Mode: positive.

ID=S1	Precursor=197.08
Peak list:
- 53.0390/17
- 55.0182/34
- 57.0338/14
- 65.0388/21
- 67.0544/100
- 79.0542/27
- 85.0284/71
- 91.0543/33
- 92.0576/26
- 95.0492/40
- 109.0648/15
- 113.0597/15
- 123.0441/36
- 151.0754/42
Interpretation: By mass alone: 151.0754 C9H11O2+, 123.0441 C7H7O2+, 113.0597 C6H9O2+, 109.0648 C7H9O+, 95.0492 C6H7O+, 91.0543 C7H7+, 85.0284 C4H5O2+, 79.0542 C6H7+, 67.0544 C5H7+, 65.0388 C5H5+, 57.0338 C3H5O+, 55.0182 C3H3O+, 53.0390 C4H5+. Possible markers: 91.0543 (benzyl or tropylium). Retention time: 5.7 min.

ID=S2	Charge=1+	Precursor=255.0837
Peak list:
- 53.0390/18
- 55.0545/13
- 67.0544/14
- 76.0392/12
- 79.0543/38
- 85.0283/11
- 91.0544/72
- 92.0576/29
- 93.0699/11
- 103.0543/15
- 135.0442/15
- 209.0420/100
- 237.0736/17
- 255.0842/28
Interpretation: By mass alone: 103.0543 C8H7+, 93.0699 C7H9+, 91.0544 C7H7+, 85.0283 C4H5O2+, 79.0543 C6H7+, 76.0392 C2H6NO2+, 67.0544 C5H7+, 55.0545 C4H7+, 53.0390 C4H5+. Possible markers: 91.0544 (benzyl or tropylium). Retention time: 5.7 min.

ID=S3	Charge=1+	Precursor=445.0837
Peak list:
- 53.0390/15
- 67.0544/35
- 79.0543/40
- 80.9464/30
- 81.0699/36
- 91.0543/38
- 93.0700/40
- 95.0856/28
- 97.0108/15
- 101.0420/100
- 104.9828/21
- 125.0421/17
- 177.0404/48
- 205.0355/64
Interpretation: By mass alone: 95.0856 C7H11+, 93.0700 C7H9+, 91.0543 C7H7+, 81.0699 C6H9+, 79.0543 C6H7+, 67.0544 C5H7+, 53.0390 C4H5+. Possible markers: 91.0543 (benzyl or tropylium). Retention time: 5.8 min.

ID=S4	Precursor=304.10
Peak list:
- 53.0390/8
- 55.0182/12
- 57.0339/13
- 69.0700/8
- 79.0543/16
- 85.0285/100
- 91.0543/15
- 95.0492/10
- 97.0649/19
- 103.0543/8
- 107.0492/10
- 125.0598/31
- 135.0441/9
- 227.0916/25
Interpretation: By mass alone: 125.0598 C7H9O2+, 107.0492 C7H7O+, 103.0543 C8H7+, 97.0649 C6H9O+, 95.0492 C6H7O+, 91.0543 C7H7+, 85.0285 C4H5O2+, 79.0543 C6H7+, 69.0700 C5H9+, 57.0339 C3H5O+, 55.0182 C3H3O+, 53.0390 C4H5+. Possible markers: 91.0543 (benzyl or tropylium). Retention time: 5.8 min.

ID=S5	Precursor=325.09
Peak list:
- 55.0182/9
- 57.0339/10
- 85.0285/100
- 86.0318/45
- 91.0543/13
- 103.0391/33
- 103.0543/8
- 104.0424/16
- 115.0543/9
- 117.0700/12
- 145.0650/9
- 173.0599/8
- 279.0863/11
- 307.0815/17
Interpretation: By mass alone: 117.0700 C9H9+, 115.0543 C9H7+, 103.0543 C8H7+, 103.0391 C4H7O3+, 91.0543 C7H7+, 85.0285 C4H5O2+, 57.0339 C3H5O+, 55.0182 C3H3O+. Retention time: 5.8 min.

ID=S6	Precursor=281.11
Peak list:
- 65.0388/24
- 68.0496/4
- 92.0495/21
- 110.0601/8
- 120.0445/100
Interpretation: By mass alone: 110.0601 C6H8NO+, 92.0495 C6H6N+, 65.0388 C5H5+. Retention time: 5.8 min.

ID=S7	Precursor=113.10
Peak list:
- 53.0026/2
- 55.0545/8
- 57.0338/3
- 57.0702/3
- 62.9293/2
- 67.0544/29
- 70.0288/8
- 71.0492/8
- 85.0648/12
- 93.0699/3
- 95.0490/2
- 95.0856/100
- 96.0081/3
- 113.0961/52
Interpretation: Unknown. Retention time: 5.8 min.

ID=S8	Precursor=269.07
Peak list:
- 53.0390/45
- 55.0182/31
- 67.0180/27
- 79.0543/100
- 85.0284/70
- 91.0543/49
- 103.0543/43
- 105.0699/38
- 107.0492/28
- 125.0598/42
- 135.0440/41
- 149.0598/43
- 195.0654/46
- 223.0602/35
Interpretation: By mass alone: 125.0598 C7H9O2+, 107.0492 C7H7O+, 105.0699 C8H9+, 103.0543 C8H7+, 91.0543 C7H7+, 85.0284 C4H5O2+, 79.0543 C6H7+, 67.0180 C4H3O+, 55.0182 C3H3O+, 53.0390 C4H5+. Possible markers: 91.0543 (benzyl or tropylium). Retention time: 5.8 min.

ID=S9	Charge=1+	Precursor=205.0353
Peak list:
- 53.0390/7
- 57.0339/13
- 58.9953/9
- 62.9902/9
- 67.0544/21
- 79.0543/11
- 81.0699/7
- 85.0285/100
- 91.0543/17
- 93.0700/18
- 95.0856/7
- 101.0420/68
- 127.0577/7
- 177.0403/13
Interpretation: By mass alone: 85.0285 C4H5O2+, 57.0339 C3H5O+. Retention time: 5.8 min.

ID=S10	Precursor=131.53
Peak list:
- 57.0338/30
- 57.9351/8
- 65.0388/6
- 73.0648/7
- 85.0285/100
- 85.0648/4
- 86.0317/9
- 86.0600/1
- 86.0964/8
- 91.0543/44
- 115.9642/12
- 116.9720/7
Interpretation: Not annotated. Retention time: 5.8 min.

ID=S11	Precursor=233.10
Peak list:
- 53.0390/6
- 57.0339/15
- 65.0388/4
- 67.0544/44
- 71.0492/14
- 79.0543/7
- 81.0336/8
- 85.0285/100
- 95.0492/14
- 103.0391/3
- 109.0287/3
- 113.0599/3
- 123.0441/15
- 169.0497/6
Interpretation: By mass alone: 95.0492 C6H7O+, 81.0336 C5H5O+, 79.0543 C6H7+, 71.0492 C4H7O+, 67.0544 C5H7+, 57.0339 C3H5O+, 53.0390 C4H5+. Retention time: 5.9 min.

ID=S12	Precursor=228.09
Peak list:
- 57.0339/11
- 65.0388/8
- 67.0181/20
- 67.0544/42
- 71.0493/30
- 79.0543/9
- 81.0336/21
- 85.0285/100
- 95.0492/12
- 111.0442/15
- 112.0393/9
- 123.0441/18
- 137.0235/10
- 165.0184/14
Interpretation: By mass alone: 95.0492 C6H7O+, 81.0336 C5H5O+, 79.0543 C6H7+, 71.0493 C4H7O+, 67.0544 C5H7+, 67.0181 C4H3O+, 65.0388 C5H5+, 57.0339 C3H5O+. Retention time: 5.9 min.

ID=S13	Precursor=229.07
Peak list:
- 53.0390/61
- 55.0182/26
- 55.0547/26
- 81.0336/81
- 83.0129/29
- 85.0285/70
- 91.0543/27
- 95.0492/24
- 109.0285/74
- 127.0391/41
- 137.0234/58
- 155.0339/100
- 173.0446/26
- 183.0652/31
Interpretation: By mass alone: 173.0446 C7H9O5+, 155.0339 C7H7O4+, 127.0391 C6H7O3+, 109.0285 C6H5O2+, 95.0492 C6H7O+, 91.0543 C7H7+, 85.0285 C4H5O2+, 83.0129 C4H3O2+, 81.0336 C5H5O+, 55.0547 C4H7+, 55.0182 C3H3O+, 53.0390 C4H5+. Possible markers: 91.0543 (benzyl or tropylium). Retention time: 5.9 min.

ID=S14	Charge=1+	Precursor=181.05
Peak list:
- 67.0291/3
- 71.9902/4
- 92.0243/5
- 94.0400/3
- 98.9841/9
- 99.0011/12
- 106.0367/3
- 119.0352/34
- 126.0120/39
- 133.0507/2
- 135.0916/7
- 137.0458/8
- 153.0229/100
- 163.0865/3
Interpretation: By mass alone: 119.0352 C5H3N4+, 92.0243 C4H2N3+. Retention time: 5.9 min.

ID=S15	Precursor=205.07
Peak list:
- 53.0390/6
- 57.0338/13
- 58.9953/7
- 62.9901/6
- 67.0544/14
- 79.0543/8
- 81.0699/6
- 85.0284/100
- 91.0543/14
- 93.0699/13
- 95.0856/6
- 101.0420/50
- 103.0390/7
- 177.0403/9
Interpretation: By mass alone: 103.0390 C4H7O3+, 93.0699 C7H9+, 91.0543 C7H7+, 85.0284 C4H5O2+, 81.0699 C6H9+, 79.0543 C6H7+, 67.0544 C5H7+, 57.0338 C3H5O+, 53.0390 C4H5+. Retention time: 5.9 min.

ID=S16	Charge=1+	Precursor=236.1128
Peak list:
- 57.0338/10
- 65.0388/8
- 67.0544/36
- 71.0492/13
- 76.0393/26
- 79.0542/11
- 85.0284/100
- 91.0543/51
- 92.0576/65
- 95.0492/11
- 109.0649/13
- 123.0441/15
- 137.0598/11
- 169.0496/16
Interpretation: By mass alone: 85.0284 C4H5O2+, 76.0393 C2H6NO2+, 71.0492 C4H7O+, 67.0544 C5H7+, 57.0338 C3H5O+. Retention time: 5.9 min.

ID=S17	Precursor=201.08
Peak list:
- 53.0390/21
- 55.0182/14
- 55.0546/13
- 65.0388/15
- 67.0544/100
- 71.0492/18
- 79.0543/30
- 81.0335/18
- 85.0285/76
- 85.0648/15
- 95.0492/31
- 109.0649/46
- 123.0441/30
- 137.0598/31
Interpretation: By mass alone: 109.0649 C7H9O+, 95.0492 C6H7O+, 85.0648 C5H9O+, 81.0335 C5H5O+, 79.0543 C6H7+, 71.0492 C4H7O+, 67.0544 C5H7+, 65.0388 C5H5+, 55.0546 C4H7+, 55.0182 C3H3O+, 53.0390 C4H5+. Retention time: 5.9 min.

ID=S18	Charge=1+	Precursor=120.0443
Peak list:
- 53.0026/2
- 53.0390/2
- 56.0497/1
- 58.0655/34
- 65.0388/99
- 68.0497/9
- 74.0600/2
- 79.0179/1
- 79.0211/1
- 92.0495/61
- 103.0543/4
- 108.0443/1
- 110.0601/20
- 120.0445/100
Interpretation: By mass alone: 92.0495 C6H6N+, 65.0388 C5H5+, 58.0655 C3H8N+. Retention time: 5.9 min.

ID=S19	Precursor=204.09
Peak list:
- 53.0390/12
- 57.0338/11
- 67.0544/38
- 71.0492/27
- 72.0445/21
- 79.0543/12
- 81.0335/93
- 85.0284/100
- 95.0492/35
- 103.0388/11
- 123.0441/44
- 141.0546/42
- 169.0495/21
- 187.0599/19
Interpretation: By mass alone: 95.0492 C6H7O+, 81.0335 C5H5O+, 79.0543 C6H7+, 72.0445 C3H6NO+, 71.0492 C4H7O+, 67.0544 C5H7+, 57.0338 C3H5O+, 53.0390 C4H5+. Retention time: 5.9 min.

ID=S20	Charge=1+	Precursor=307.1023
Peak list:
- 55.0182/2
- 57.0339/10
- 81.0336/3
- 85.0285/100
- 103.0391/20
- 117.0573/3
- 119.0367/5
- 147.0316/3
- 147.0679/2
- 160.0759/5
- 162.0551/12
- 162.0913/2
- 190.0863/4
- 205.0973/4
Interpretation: By mass alone: 103.0391 C4H7O3+, 85.0285 C4H5O2+, 57.0339 C3H5O+. Retention time: 5.9 min.

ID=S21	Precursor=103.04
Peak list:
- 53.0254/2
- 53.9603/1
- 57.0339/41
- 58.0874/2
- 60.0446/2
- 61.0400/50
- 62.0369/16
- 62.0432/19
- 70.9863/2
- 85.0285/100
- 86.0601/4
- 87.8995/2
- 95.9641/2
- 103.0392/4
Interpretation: By mass alone: 85.0285 C4H5O2+, 57.0339 C3H5O+. Retention time: 6.0 min.

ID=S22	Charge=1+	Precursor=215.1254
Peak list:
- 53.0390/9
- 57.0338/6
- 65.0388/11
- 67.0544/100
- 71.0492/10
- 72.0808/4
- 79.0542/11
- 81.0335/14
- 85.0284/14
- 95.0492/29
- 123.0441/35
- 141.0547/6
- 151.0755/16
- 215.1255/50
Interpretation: By mass alone: 141.0547 C7H9O3+. Retention time: 6.0 min.

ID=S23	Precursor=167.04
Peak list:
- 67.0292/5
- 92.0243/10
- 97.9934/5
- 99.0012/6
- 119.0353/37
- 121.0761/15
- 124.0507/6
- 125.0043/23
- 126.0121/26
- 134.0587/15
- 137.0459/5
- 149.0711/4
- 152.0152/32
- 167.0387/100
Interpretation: By mass alone: 119.0353 C5H3N4+, 92.0243 C4H2N3+, 67.0292 C3H3N2+. Retention time: 6.0 min.

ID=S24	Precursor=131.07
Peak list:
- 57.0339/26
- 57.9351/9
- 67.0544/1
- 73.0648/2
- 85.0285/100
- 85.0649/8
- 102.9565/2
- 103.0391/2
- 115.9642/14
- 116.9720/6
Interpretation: By mass alone: 85.0649 C5H9O+, 85.0285 C4H5O2+, 57.0339 C3H5O+. Retention time: 6.0 min.

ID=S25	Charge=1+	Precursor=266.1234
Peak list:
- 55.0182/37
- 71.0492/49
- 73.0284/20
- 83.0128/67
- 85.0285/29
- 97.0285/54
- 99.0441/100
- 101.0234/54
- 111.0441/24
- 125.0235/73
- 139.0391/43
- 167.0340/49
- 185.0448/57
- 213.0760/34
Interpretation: By mass alone: 101.0234 C4H5O3+, 99.0441 C5H7O2+, 85.0285 C4H5O2+, 73.0284 C3H5O2+, 71.0492 C4H7O+, 55.0182 C3H3O+. Retention time: 6.0 min.

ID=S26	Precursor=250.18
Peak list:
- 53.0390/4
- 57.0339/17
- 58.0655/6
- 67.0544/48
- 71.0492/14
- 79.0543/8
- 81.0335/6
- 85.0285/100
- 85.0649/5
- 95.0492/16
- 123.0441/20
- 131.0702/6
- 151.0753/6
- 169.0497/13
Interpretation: By mass alone: 151.0753 C9H11O2+, 123.0441 C7H7O2+, 95.0492 C6H7O+, 85.0285 C4H5O2+, 81.0335 C5H5O+, 79.0543 C6H7+, 71.0492 C4H7O+, 67.0544 C5H7+, 58.0655 C3H8N+, 57.0339 C3H5O+. Retention time: 6.0 min.

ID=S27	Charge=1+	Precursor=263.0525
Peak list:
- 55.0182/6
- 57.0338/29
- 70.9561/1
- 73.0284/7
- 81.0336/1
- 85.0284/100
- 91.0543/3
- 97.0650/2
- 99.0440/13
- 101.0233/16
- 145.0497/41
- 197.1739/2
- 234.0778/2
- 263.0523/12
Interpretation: By mass alone: 145.0497 C6H9O4+, 101.0233 C4H5O3+, 99.0440 C5H7O2+, 85.0284 C4H5O2+, 73.0284 C3H5O2+, 57.0338 C3H5O+, 55.0182 C3H3O+. Retention time: 6.0 min.

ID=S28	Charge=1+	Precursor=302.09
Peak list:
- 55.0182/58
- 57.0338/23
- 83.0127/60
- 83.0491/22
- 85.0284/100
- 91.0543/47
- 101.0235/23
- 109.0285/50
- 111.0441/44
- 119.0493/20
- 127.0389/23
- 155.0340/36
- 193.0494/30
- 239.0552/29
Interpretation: By mass alone: 155.0340 C7H7O4+, 127.0389 C6H7O3+, 111.0441 C6H7O2+, 109.0285 C6H5O2+, 101.0235 C4H5O3+, 91.0543 C7H7+, 85.0284 C4H5O2+, 83.0491 C5H7O+, 83.0127 C4H3O2+, 57.0338 C3H5O+, 55.0182 C3H3O+. Possible markers: 91.0543 (benzyl or tropylium). Retention time: 6.1 min.

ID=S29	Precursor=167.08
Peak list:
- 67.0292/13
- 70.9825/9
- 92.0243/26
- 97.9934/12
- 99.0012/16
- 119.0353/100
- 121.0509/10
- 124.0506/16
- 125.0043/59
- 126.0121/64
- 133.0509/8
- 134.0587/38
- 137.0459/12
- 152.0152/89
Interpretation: By mass alone: 137.0459 C5H5N4O+, 124.0506 C5H6N3O+, 121.0509 C5H5N4+, 92.0243 C4H2N3+, 67.0292 C3H3N2+. Retention time: 6.1 min.

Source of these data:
Mass spectrometer: Q Exactive
Run type: standard
Method: MS/MS fragmentation, positive mode
Material: metabolite standard mixture 2 (amino acids, organic acids, sugars, lactones, carnitine, choline)
Project: Glasgow Polyomics Metabolite Standards (mainly amino acid, sugar, nucleotide, and TCA cycle metabolism) measured with pHILIC and HILIC gradients
